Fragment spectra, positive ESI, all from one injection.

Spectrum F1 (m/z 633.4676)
319.2257 = 102 [C18H32NaO3+]
320.2289 = 31
337.1609 = 23
337.2360 = 999 [C18H34NaO4+]
338.2393 = 162
339.2443 = 36
633.4685 = 317 [precursor]
Call: C36H66NaO7+; most likely C36H66O7 as [M+Na]+. No structure assigned. (p = 0.71). tR 478 s.
Possible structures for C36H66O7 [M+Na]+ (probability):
CCCCCC=CCC(O)C(O)CCCCCCCC(=O)OC(CCCCCCCC(=O)O)C(O)CC=CCCCCC (in silico) 0.06
CCCCCC=CCC(O)C(O)CCCCCCCC(=O)OC(CC=CCCCCC)C(O)CCCCCCCC(=O)O (in silico) 0.03
CCCCCCC(O)CC=CCCCCCCC(O)C(=O)OC(CCCCCCC=CCC(O)CCCCCC)C(=O)O (in silico) 0.03
other 0.88

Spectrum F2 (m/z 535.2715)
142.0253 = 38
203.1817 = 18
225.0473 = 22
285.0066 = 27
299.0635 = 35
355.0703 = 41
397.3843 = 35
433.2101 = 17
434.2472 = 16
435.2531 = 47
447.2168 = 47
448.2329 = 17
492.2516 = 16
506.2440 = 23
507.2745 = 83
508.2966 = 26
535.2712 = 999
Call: Likely siloxane background ion. This scan alone may not settle the call. (p = 0.93). tR 520 s.

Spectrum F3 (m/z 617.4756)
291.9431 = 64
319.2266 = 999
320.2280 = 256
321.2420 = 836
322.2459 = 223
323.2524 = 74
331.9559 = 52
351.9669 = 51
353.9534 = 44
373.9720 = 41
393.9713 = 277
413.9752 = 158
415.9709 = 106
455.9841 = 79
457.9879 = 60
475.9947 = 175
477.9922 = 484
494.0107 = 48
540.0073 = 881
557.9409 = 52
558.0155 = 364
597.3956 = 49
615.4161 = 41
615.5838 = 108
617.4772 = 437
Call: Ion formula probably C36H66NaO6+. This scan alone may not settle the call. Much of the strong signal is not assigned to this ion. tR 529 s.

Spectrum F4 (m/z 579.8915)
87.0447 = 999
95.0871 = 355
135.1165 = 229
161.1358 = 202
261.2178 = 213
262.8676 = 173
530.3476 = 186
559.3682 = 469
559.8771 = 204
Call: By mass alone: 95.0871 C7H11+, 87.0447 C4H7O2+. tR 537 s.

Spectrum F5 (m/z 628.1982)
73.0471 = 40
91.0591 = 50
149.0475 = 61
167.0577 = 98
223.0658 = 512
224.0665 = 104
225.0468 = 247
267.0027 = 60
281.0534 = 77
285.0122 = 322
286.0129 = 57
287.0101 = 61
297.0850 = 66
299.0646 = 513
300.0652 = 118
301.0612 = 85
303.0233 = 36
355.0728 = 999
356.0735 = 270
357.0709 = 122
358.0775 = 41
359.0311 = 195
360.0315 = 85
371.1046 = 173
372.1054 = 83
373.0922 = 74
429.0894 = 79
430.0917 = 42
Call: Likely siloxane background ion. (p = 0.95). tR 554 s.

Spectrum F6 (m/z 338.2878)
134.0981 = 364 [C9H12N+]
135.1018 = 31
266.1953 = 54
267.2003 = 75 [C19H25N+•]
268.2057 = 15
338.2875 = 999 [precursor]
Call: Tentatively CC(C)(C)CC(C)(C)c1ccc(Nc2ccc(C(C)(C)C)cc2)cc1 (C24H35N, [M+H]+). Class: Benzene and substituted derivatives. (p = 0.65). tR 561 s.
Possible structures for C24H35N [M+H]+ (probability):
CC(C)(C)CC(C)(C)c1ccc(Nc2ccc(C(C)(C)C)cc2)cc1 0.65
other 0.35

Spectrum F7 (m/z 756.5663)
117.0923 = 34 [C6H13O2+]
371.2480 = 16 [C23H33NO3+•]
389.2588 = 15 [C23H35NO4+•]
756.5686 = 999 [precursor]
Call: Likely the lipid HexCer 34:0;O4 (C40H79NO10, [M+Na]+). Another ion of the same compound would help confirm this. (p = 0.88). tR 581 s.

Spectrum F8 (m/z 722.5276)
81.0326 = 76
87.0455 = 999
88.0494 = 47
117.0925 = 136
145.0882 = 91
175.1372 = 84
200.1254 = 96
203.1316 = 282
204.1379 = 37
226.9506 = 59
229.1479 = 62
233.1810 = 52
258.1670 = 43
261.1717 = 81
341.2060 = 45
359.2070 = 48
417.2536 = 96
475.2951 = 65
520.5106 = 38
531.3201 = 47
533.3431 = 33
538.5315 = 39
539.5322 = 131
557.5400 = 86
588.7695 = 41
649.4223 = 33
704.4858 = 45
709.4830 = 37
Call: By mass alone: 117.0925 C6H13O2+, 87.0455 C4H7O2+. tR 588 s.

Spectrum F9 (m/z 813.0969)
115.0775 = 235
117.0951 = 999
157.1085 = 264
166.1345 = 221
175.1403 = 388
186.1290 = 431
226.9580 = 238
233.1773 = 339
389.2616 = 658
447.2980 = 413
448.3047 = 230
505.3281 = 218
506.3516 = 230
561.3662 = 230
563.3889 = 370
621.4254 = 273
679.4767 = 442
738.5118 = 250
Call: By mass alone: 166.1345 C9H16N3+, 157.1085 C6H13N4O+. tR 604 s.

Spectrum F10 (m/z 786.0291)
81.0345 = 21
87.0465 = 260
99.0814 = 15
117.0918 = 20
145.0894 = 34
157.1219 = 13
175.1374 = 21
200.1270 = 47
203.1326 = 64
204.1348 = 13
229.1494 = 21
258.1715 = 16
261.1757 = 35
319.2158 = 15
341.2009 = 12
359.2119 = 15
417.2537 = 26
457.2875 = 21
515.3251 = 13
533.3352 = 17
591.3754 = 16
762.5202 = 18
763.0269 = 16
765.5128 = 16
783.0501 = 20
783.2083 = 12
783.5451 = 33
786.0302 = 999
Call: By mass alone: 99.0814 C6H11O+, 81.0345 C5H5O+. tR 607 s.

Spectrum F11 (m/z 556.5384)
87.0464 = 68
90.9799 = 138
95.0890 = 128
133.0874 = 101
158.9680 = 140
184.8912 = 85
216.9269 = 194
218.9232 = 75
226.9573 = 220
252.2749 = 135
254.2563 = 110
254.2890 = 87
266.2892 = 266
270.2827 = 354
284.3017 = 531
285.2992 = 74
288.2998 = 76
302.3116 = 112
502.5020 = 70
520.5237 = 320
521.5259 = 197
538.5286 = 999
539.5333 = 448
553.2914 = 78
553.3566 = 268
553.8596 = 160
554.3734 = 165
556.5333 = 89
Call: Mass differences fit H2O to 538.5286. By mass alone: 133.0874 C6H13O3+. tR 633 s.

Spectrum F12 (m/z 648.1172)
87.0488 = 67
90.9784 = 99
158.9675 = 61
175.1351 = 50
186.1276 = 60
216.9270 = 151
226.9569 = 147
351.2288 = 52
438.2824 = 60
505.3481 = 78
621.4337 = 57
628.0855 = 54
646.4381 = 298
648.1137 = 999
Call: Likely inorganic or metal-containing ion. (p = 0.80). tR 669 s.

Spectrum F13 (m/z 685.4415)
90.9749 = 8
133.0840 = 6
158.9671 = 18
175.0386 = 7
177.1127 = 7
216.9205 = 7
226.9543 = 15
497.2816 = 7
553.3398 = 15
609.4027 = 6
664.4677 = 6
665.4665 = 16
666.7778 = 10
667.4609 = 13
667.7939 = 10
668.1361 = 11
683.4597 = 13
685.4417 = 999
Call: Ion formula probably C42H63NaO4P+. Another ion of the same compound would help confirm this. tR 694 s.

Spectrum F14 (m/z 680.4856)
158.9642 = 38
226.9527 = 34
439.2093 = 124
440.2123 = 50
495.2705 = 660 [C30H40O4P+]
496.2155 = 27
496.2726 = 267
497.2754 = 54
551.3317 = 999 [C34H48O4P+]
552.3396 = 313 [C34H49O4P+•]
553.3343 = 72
607.3940 = 719 [C38H56O4P+ (loss of C4H11N)]
608.3959 = 400
609.4086 = 85 [C38H58O4P+ (loss of C4H9N)]
631.4126 = 34
663.4586 = 670 [C42H64O4P+ (loss of NH3)]
664.4575 = 208
665.4629 = 46
677.1285 = 44
677.4131 = 593
677.4760 = 78
678.4122 = 222
Call: [M+NH4]+ of C42H63O4P; probably Tris(2,4-di-tert-butylphenyl)phosphate, CC(C)(C)c1ccc(OP(=O)(Oc2ccc(C(C)(C)C)cc2C(C)(C)C)Oc2ccc(C(C)(C)C)cc2C(C)(C)C)c(C(C)(C)C)c1 or a near isomer. (p = 0.83). tR 696 s.
Possible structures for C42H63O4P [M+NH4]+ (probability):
Tris(2,4-di-tert-butylphenyl)phosphate, CC(C)(C)c1ccc(OP(=O)(Oc2ccc(C(C)(C)C)cc2C(C)(C)C)Oc2ccc(C(C)(C)C)cc2C(C)(C)C)c(C(C)(C)C)c1 0.41
other 0.59

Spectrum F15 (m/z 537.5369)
281.2979 = 165 [C18H37N2+]
282.2823 = 999 [C18H36NO+]
283.2853 = 164
299.3092 = 248 [C18H39N2O+]
300.3130 = 76
310.3128 = 21
537.5383 = 31 [precursor]
Call: [M+H]+ of C34H68N2O2; a weak lead is N-[2-(hexadecanoylamino)ethyl]hexadecanamide, CCCCCCCCCCCCCCCC(=O)NCCNC(=O)CCCCCCCCCCCCCCC or something close to it. Class: Fatty Acyls. (p = 0.68). tR 699 s.
Possible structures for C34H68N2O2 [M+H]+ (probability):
N-[2-(hexadecanoylamino)ethyl]hexadecanamide, CCCCCCCCCCCCCCCC(=O)NCCNC(=O)CCCCCCCCCCCCCCC 0.68
other 0.32

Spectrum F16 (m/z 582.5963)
90.9767 = 73
158.9673 = 97
175.0380 = 32
175.9541 = 38
226.9539 = 56
242.9254 = 43
243.9451 = 53
281.2967 = 179 [C18H37N2+]
282.2824 = 999 [C18H36NO+]
283.2849 = 223
299.3080 = 559 [C18H39N2O+]
300.3119 = 82
537.5366 = 118 [C34H69N2O2+ (loss of C2H7N)]
538.5447 = 96
Call: [M+NH4]+ of C36H72N2O2; probably N-[2-(hexadecanoylamino)ethyl]octadecanamide, CCCCCCCCCCCCCCCCCC(=O)NCCNC(=O)CCCCCCCCCCCCCCC or a near isomer. (p = 0.72). tR 703 s.
Possible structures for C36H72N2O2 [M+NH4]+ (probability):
N-[2-(hexadecanoylamino)ethyl]octadecanamide, CCCCCCCCCCCCCCCCCC(=O)NCCNC(=O)CCCCCCCCCCCCCCC 0.72
other 0.28

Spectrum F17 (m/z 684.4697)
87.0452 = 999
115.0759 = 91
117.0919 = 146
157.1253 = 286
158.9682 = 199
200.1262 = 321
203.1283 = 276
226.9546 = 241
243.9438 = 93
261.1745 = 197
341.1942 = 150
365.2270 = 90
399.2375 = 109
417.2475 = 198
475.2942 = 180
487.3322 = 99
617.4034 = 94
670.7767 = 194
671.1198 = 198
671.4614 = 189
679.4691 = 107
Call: By mass alone: 117.0919 C6H13O2+, 87.0452 C4H7O2+. tR 703 s.

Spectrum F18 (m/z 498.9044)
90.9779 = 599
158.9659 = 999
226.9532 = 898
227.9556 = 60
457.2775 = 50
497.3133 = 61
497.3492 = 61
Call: Likely salt cluster ion: C7H3O10F6Na6+. (p = 0.96). tR 709 s.

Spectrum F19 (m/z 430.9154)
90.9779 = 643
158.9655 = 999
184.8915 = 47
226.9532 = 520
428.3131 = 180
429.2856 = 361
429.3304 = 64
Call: Likely salt cluster ion: C6H6O12Na7+. (p = 0.84). tR 715 s.

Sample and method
Species: Mus musculus
Mass spectrometer: maXis
Preparation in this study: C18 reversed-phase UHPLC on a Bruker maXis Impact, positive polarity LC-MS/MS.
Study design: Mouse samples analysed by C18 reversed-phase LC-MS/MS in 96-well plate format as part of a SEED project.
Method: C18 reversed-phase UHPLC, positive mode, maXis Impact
Project: SEED - select analysis files
